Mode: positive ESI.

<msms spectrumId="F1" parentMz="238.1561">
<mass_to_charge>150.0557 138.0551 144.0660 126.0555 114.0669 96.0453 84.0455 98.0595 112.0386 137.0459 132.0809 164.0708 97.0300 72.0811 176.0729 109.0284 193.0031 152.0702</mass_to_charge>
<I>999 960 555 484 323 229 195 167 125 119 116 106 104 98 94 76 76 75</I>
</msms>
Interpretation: Fragments with one fitting formula: 132.0809 C9H10N+, 97.0300 C5H5O2+, 84.0455 C4H6NO+, 72.0811 C4H10N+. Possible markers: 84.0455 (glutamate or glutamine fragment). No confident formula. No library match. Eluted at 24 s.

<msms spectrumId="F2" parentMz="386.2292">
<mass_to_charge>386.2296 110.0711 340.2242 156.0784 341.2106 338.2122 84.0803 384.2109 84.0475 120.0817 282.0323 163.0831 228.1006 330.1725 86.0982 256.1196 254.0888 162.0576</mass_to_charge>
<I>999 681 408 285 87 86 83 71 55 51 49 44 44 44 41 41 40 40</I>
<annotation>"C18H32N3O6+ precursor" "C5H8N3+" "C17H30N3O4+ (CH2O2 lost)" "C6H10N3O2+" "C17H29N2O5+ (CH3NO lost)" "" "C5H10N+" "" "" "C8H10N+" "" "" "" "" "" "C12H18NO5+" "" ""</annotation>
</msms>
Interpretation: Tentative composition C18H32N3O6+. (p = 0.62). Eluted at 174 s.

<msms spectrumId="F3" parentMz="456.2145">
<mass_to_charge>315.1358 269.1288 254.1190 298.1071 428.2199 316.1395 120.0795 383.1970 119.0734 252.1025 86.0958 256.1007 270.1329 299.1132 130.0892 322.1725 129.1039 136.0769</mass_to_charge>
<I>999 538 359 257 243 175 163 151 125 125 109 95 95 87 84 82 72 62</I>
<annotation>"C17H19N2O4+" "C16H17N2O2+" "C16H16NO2+" "C17H16NO4+" "C23H30N3O5+ (CO lost)" "" "" "C22H27N2O4+ (C2H3NO2 lost)" "C8H9N+•" "C16H14NO2+" "C5H12N+" "" "" "" "" "" "C6H13N2O+" "C8H10NO+"</annotation>
</msms>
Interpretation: Tentatively Renieramide, CC(C)CC1NC(=O)C(N)Cc2ccc(O)c(c2)Oc2ccc(cc2)CC(C(=O)O)NC1=O or a related isomer (C24H29N3O6, [M+H]+). (p = 0.51). Eluted at 197 s.
Chance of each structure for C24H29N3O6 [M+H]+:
Renieramide, CC(C)CC1NC(=O)C(N)Cc2ccc(O)c(c2)Oc2ccc(cc2)CC(C(=O)O)NC1=O (35%)
CCC(C)C1NC(=O)C(N)Cc2ccc(O)c(c2)Oc2ccc(cc2)CC(C(=O)O)NC1=O (in silico) (7%)
none of these (58%)

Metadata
Species: Mus musculus
Mass spectrometer: maXis
Preparation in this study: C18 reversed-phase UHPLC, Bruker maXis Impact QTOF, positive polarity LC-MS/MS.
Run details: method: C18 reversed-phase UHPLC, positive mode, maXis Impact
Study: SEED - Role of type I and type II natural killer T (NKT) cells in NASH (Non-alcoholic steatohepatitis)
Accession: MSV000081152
